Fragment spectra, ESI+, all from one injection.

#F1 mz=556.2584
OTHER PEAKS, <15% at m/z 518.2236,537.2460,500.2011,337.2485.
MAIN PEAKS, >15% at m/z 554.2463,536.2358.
Formula candidates: C23H42NO14+, score 0.17. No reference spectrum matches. Elutes at 4.3 min.

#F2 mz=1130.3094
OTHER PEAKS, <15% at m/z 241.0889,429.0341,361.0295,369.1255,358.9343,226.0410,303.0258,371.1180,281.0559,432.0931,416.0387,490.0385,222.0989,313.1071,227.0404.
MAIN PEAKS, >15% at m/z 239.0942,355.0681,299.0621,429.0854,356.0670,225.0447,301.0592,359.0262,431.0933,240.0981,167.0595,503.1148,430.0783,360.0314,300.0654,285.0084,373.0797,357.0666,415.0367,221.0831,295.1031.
Reads as siloxane background ion. Estimated probability 0.95. Elutes at 9.2 min.

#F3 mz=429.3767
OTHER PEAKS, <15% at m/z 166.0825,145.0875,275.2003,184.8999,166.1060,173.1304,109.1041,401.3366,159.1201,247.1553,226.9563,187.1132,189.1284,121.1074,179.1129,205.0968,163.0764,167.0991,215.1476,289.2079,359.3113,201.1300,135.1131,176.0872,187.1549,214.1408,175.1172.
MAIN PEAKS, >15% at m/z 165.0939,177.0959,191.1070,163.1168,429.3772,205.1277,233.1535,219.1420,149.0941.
Tentative composition C29H49O2+. This scan alone may not settle the call. Some main peaks are unassigned, so the spectrum may be mixed. Elutes at 8.8 min.

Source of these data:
Source given for the study: animalia
Mass spectrometer: maXis
Preparation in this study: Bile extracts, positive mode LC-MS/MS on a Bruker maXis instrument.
Method: positive mode LC-MS/MS, maXis
Material: bile
Project: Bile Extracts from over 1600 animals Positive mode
Keywords: Bile Acids, Animals, Bile Salts
Repository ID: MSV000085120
